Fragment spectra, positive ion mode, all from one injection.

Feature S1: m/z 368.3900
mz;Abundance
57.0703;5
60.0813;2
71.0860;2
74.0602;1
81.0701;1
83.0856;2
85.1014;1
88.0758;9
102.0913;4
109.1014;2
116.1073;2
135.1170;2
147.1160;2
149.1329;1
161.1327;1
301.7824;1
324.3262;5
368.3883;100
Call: Tentatively tetracosanamide, CCCCCCCCCCCCCCCCCCCCCCCC(N)=O or a related isomer (C24H49NO, [M+H]+). Class: Fatty Acyls. Estimated probability 0.52. RT = 443 s.
Annotated peaks: 57.0703 C4H9+; 60.0813 C3H10N+; 71.0860 C5H11+; 74.0602 C3H8NO+; 81.0701 C6H9+; 83.0856 C6H11+; 85.1014 C6H13+; 88.0758 C4H10NO+; 102.0913 C5H12NO+; 109.1014 C8H13+; 116.1073 C6H14NO+; 135.1170 C10H15+; 149.1329 C11H17+; 324.3262 C21H42NO+; 368.3883 C24H50NO+ precursor
Possible structures for C24H49NO [M+H]+ (probability): tetracosanamide, CCCCCCCCCCCCCCCCCCCCCCCC(N)=O: 0.38; not listed: 0.62

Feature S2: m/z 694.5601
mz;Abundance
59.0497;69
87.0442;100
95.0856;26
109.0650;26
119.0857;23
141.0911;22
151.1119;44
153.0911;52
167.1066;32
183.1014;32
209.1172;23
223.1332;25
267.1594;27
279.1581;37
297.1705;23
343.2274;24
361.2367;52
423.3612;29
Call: Formula candidates: C41H76NO7+ (95% of fragment height). Top candidate: [M+H]+ of C41H75NO7. Assuming C41H76NO7+: peaks explained: 361.2367 C22H33O4+, 343.2274 C22H31O3+, 297.1705 C16H25O5+, 279.1581 C16H23O4+, 267.1594 C15H23O4+, 223.1332 C13H19O3+, 209.1172 C12H17O3+, 183.1014 C10H15O3+, 167.1066 C10H15O2+, 153.0911 C9H13O2+, 151.1119 C10H15O+, 141.0911 C8H13O2+, 119.0857 C9H11+, 109.0650 C7H9O+, 95.0856 C7H11+, 87.0442 C4H7O2+, 59.0497 C3H7O+. RT = 443 s

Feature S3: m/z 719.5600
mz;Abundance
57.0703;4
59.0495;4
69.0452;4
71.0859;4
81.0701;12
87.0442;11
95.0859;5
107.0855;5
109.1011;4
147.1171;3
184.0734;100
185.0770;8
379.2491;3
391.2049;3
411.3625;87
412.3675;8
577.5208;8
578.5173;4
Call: By mass alone: 87.0442 C4H7O2+, 81.0701 C6H9+. RT = 444 s

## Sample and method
Organism: Homo sapiens
Mass spectrometer: Q Exactive
Method: C18 positive ESI, Q Exactive
Material: nasal cavity
Clinical group: healthy
Extract: ethanol-water (9:1)
Project: Amerindians UrbanizationGradient
Keywords: feces, urine, skin, urban
